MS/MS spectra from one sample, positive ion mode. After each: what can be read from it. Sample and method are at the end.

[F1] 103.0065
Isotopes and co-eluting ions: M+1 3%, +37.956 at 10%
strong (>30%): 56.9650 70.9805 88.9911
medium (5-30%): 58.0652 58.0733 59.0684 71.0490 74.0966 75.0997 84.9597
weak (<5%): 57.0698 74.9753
Likely calcium adduct ion: CaC2H7O2+. It comes off at 10.1 min. Collision energy 60.

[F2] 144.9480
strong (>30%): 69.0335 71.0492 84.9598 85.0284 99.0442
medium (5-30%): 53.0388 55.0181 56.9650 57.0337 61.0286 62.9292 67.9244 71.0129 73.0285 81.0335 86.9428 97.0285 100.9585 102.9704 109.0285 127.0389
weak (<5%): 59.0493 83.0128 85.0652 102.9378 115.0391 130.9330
Likely inorganic or metal-containing ion. The spectrum may be mixed. It comes off at 10.1 min. Collision energy 60.

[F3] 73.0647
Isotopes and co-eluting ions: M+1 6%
strong (>30%): 55.0545 [C4H7+] 73.0649 [precursor]
medium (5-30%): 58.0415
weak (<5%): 53.0389
Ion C4H9O+, likely [M+H]+ of C4H8O; structure open. Likely class: Organooxygen compounds. It comes off at 10.1 min. Collision energy 60.
Ranked candidates for C4H8O [M+H]+: Butanone, CCC(C)=O 0.33; 2-methylpropanal, CC(C)C=O 0.11; something else 0.56

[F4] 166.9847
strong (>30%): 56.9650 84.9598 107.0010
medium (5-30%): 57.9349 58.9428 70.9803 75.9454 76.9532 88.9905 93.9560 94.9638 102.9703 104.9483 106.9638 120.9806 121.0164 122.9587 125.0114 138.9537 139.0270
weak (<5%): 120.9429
Likely inorganic or metal-containing ion. The spectrum may be mixed. It comes off at 10.1 min. Collision energy 60.

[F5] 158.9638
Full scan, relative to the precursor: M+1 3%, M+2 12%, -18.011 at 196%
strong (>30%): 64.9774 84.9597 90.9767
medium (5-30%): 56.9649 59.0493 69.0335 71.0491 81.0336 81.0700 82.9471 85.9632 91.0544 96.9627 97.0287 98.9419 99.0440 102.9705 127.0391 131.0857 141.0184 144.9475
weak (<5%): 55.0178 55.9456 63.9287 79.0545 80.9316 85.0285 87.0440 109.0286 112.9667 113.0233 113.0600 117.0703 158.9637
Likely inorganic or metal-containing ion. This scan alone may not settle the call. It comes off at 10.1 min. Collision energy 60.

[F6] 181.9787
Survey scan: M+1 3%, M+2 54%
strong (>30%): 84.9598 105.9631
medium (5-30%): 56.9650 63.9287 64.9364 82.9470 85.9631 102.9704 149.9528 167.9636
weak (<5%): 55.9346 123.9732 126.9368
Likely inorganic or metal-containing ion. It comes off at 10.1 min. Collision energy 60.

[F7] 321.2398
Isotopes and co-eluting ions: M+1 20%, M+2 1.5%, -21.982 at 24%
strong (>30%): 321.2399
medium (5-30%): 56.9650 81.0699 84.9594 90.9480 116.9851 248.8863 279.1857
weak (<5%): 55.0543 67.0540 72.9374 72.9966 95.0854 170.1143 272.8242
Tentative composition C18H34NaO3+. The call may need more than this one scan. It comes off at 10.1 min. Collision energy 60.

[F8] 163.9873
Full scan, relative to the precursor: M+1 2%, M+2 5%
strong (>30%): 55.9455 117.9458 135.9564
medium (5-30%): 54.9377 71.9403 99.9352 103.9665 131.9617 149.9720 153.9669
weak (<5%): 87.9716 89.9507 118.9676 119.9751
Likely inorganic or metal-containing ion. It comes off at 10.1 min. Collision energy 60.

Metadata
Instrument: Thermo Q Exactive Orbitrap
Method: positive mode, data-dependent top5 MS2
Run type: pooled QC
Sample: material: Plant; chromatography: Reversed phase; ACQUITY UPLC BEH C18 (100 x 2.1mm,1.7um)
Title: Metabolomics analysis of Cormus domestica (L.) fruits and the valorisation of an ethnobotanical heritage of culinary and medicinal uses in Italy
